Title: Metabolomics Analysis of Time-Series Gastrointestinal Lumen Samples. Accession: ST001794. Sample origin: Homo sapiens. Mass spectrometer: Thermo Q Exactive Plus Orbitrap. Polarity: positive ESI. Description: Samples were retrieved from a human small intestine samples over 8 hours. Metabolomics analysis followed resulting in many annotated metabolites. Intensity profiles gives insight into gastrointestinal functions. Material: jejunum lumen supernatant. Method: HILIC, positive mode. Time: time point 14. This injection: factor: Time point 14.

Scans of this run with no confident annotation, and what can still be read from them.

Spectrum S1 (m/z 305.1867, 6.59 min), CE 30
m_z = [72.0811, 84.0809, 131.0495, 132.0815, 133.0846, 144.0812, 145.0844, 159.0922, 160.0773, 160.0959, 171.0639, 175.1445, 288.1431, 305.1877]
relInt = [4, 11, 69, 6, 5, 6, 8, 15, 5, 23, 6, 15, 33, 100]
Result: Fragments with one fitting formula: 159.0922 C10H11N2+, 144.0812 C10H10N+, 132.0815 C9H10N+, 84.0809 C5H10N+, 72.0811 C4H10N+. The spectrum may be mixed.

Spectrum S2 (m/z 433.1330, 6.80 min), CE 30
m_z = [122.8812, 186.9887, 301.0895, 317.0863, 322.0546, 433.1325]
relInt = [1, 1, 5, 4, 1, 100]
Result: Best ion formula, uncertain: C16H26NaO12+.
Annotated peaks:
m/z 433.1325 C16H26NaO12+ precursor
m/z 322.0546 C11H14O11+•
m/z 301.0895 C11H18NaO8+

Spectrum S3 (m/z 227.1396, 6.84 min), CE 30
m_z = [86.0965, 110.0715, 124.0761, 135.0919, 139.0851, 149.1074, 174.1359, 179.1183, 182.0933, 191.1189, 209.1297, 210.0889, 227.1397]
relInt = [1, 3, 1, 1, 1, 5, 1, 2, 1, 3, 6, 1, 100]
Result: Best ion formula, uncertain: C11H19N2O3+.
Annotated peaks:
m/z 227.1397 C11H19N2O3+ precursor
m/z 209.1297 C11H17N2O2+ (loss of H2O)
m/z 191.1189 C11H15N2O+ (loss of 2 H2O)
m/z 182.0933 C10H14O3+•
m/z 179.1183 C10H15N2O+ (loss of CH4O2)
m/z 149.1074 C9H13N2+ (loss of C2H6O3)
m/z 135.0919 C8H11N2+ (loss of C3H8O3)
m/z 124.0761 C7H10NO+
m/z 86.0965 C5H12N+

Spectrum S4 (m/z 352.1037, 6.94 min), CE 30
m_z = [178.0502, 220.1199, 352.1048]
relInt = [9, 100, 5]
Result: Best ion formula, uncertain: C16H18NO8+. This scan alone may not settle the call. Some main peaks are unassigned, so the spectrum may be mixed. The spectrum may be mixed.

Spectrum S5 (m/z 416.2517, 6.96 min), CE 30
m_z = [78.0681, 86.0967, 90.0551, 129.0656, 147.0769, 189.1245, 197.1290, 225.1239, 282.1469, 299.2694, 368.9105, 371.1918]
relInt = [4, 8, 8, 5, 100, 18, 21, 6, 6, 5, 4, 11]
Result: Fragments with one fitting formula: 147.0769 C5H11N2O3+, 90.0551 C3H8NO2+, 86.0967 C5H12N+. Ranked ion formulas (unconfirmed): C18H34N5O6+ (66% of fragment height).

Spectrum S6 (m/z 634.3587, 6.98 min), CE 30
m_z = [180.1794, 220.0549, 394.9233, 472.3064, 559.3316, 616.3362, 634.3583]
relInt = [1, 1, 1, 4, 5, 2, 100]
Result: Best ion formula, uncertain: C32H53NNaO10+.

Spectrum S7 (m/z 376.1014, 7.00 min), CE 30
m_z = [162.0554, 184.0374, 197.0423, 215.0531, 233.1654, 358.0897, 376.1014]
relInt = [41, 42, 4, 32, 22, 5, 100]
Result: [M+Na]+ of C16H19NO8; a weak lead is Nc1cc(C=CC(=O)OC2CC(O)(C(=O)O)CC(O)C2O)ccc1O or something close to it. Class: Organooxygen compounds.
Chance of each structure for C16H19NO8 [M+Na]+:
42% Nc1cc(C=CC(=O)OC2CC(O)(C(=O)O)CC(O)C2O)ccc1O
14% Nc1ccc(C=CC(=O)OC2CC(O)(C(=O)O)CC(O)C2O)cc1O
6% Nc1cc(C=CC(=O)OC2C(O)CC(O)(C(=O)O)CC2O)ccc1O
38% none of these
Annotated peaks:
m/z 376.1014 C16H19NNaO8+ precursor
m/z 358.0897 C16H17NNaO7+ (loss of H2O)
m/z 215.0531 C7H12NaO6+
m/z 197.0423 C7H10NaO5+
m/z 184.0374 C9H7NNaO2+
m/z 162.0554 C9H8NO2+

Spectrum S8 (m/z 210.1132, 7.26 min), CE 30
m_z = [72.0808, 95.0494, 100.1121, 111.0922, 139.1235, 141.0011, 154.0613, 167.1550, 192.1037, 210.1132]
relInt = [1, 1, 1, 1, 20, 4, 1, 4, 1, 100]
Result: Composition C11H16NO3+; not identified further. Another ion of the same compound would help confirm this.

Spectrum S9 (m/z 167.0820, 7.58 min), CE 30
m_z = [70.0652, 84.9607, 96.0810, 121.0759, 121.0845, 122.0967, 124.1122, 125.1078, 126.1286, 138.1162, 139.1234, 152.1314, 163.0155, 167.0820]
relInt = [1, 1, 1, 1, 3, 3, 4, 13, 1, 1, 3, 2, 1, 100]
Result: Best ion formula, uncertain: C8H11N2O2+. The call may need more than this one scan. The spectrum may be mixed.

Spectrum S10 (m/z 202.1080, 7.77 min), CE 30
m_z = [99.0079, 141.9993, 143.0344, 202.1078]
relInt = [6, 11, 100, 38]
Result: Best ion formula, uncertain: C9H16NO4+.
Annotated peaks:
m/z 202.1078 C9H16NO4+ precursor
m/z 143.0344 C6H7O4+ (loss of C3H9N)
m/z 99.0079 C4H3O3+

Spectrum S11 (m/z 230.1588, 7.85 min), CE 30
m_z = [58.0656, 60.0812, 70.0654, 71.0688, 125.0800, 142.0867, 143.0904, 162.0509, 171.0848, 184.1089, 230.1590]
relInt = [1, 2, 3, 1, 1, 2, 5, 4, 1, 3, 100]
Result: Composition C11H21N2O3+; not identified further. Class: Carboxylic acids and derivatives. The selected precursor is its M+1 isotope peak.

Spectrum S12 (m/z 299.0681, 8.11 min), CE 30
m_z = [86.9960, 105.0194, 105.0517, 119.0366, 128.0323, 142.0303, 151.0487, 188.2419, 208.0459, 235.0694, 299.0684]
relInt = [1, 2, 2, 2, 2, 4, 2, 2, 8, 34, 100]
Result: Best ion formula, uncertain: C10H16N2NaO5S+. Class: Carboxylic acids and derivatives.
Annotated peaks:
m/z 299.0684 C10H16N2NaO5S+ precursor
m/z 235.0694 C9H12N2NaO4+ (loss of CH4OS)
m/z 208.0459 C7H9N2NaO4+•
m/z 151.0487 C5H8N2NaO2+
m/z 142.0303 C4H9NNaOS+
m/z 128.0323 C3H7NNaO3+
m/z 105.0194 C3H5O4+
m/z 86.9960 C3N2Na+

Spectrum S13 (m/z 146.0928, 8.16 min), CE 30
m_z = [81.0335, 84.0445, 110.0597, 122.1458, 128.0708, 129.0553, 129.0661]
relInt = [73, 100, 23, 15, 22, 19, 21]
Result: Composition C5H12N3O2+; not identified further.

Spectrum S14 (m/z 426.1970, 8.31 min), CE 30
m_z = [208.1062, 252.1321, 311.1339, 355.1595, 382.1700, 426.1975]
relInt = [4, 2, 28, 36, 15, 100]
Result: Best ion formula, uncertain: C16H29N5NaO7+. Another ion of the same compound would help confirm this.
Annotated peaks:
m/z 426.1975 C16H29N5NaO7+ precursor
m/z 382.1700 C14H25N5NaO6+ (loss of C2H4O)
m/z 355.1595 C13H24N4NaO6+ (loss of C3H5NO)
m/z 311.1339 C11H20N4NaO5+
m/z 252.1321 C10H19N3NaO3+
m/z 208.1062 C8H15N3NaO2+

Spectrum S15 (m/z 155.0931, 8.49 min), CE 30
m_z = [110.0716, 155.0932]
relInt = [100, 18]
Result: Likely formula C6H10N4O ([M+H]+, ion C6H11N4O+).
Chance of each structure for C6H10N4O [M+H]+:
41% 2-amino-3-(1H-imidazol-5-yl)propanimidic acid, N=C(O)C(N)Cc1cnc[nH]1
59% none of these
Annotated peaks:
m/z 155.0932 C6H11N4O+ precursor
m/z 110.0716 C5H8N3+ (loss of CH3NO)

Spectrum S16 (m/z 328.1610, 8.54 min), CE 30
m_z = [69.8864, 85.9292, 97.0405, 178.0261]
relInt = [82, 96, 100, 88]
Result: Best ion formula, uncertain: C11H23N5NaO5+. Another ion of the same compound would help confirm this.
Annotated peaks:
m/z 97.0405 C4H5N2O+

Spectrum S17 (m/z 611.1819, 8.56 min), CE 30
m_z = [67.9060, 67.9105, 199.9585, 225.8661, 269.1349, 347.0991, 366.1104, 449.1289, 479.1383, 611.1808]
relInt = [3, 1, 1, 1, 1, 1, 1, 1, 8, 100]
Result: Losses from the precursor: C5H8O4 to 479.1383, C6H10O5 to 449.1289.

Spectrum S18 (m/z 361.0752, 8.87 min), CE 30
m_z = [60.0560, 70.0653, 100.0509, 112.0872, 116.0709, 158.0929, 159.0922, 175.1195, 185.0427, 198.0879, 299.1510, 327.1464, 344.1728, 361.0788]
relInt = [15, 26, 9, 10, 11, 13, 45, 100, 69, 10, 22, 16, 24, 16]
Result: Losses from the precursor: C6H8O6 to 185.0427. Fragments with one fitting formula: 159.0922 C10H11N2+, 158.0929 C6H12N3O2+, 116.0709 C5H10NO2+, 112.0872 C5H10N3+, 100.0509 C3H6N3O+, 70.0653 C4H8N+. The spectrum may be mixed.

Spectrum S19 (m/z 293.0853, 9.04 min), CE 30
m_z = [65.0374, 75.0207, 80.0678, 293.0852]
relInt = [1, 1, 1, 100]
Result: Best ion formula, uncertain: C9H18NaO9+. Possibly formed in the source.

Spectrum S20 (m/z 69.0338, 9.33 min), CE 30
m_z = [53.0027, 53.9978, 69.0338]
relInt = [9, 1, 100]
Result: Composition C4H5O+; not identified further. Possibly formed in the source.
Annotated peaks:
m/z 69.0338 C4H5O+ precursor
m/z 53.0027 C3HO+ (loss of CH4)

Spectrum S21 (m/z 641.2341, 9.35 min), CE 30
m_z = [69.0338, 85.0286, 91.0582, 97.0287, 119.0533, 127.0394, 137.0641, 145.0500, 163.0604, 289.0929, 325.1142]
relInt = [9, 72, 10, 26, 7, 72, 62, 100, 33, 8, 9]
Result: Fragments with one fitting formula: 163.0604 C6H11O5+, 145.0500 C6H9O4+, 127.0394 C6H7O3+, 97.0287 C5H5O2+, 85.0286 C4H5O2+, 69.0338 C4H5O+.

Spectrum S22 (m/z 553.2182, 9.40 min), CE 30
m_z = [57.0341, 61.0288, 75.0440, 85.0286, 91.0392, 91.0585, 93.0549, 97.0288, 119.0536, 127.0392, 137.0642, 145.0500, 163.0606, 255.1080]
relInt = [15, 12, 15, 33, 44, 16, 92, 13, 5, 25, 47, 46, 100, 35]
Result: Fragments with one fitting formula: 163.0606 C6H11O5+, 145.0500 C6H9O4+, 127.0392 C6H7O3+, 97.0288 C5H5O2+, 93.0549 C3H9O3+, 91.0392 C3H7O3+, 85.0286 C4H5O2+, 75.0440 C3H7O2+, 61.0288 C2H5O2+, 57.0341 C3H5O+. Ranked ion formulas (unconfirmed): C20H43O13P2+ (89% of fragment height).

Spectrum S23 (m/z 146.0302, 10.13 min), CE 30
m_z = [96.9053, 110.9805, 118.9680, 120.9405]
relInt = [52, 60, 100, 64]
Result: Reads as inorganic or metal-containing ion.

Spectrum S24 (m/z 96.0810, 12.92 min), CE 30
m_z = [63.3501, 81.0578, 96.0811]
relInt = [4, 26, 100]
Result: Likely formula C6H9N ([M+H]+, ion C6H10N+). This scan alone may not settle the call.
Chance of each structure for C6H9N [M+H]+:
37% 2,5-Dimethyl-1H-pyrrole, Cc1ccc(C)[nH]1
63% none of these
